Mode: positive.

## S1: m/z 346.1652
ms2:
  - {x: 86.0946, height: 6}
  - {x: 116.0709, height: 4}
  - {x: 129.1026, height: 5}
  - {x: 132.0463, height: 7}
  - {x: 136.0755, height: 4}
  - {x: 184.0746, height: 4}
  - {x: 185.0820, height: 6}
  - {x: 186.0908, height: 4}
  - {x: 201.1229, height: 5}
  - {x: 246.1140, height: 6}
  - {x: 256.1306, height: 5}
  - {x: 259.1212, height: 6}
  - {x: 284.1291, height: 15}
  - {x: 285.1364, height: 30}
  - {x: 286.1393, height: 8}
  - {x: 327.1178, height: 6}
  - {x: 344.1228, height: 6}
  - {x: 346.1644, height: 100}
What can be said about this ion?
Best ion formula, uncertain: C19H24NO5+. A better scan would help confirm this. Retention time: 2.0 min.

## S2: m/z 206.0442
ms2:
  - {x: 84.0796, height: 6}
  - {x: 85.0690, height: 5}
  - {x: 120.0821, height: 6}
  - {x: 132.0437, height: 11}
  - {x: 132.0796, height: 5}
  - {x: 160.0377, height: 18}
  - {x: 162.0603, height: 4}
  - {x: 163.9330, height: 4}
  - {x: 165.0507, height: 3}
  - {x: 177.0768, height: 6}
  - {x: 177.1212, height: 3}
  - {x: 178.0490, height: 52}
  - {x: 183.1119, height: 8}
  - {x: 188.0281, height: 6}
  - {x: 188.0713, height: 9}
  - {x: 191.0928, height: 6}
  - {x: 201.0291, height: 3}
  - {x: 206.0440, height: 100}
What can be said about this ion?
Likely formula C10H7NO4 ([M+H]+, ion C10H8NO4+). Retention time: 2.0 min.

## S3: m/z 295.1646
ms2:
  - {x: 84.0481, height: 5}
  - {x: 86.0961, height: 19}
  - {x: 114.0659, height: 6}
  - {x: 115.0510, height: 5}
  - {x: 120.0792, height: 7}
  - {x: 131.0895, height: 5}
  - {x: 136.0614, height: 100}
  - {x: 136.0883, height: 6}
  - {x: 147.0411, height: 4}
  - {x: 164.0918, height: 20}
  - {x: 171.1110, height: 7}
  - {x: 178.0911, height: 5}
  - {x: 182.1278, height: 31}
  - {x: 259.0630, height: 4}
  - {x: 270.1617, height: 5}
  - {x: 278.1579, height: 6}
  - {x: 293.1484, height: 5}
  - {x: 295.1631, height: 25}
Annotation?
Ion formula C15H23N2O4+; adduct and structure open. A better scan would help confirm this. Retention time: 2.0 min.

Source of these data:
Sample origin: Mus musculus
MS platform: maXis
Method: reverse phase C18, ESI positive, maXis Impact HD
Strain: C57Bl/6
Antibiotics: none
Genotype: wild type
Time: 6 months
Material: feces
Treatment: normal chow diet
Extract: ethanol-water (9:1)
Project: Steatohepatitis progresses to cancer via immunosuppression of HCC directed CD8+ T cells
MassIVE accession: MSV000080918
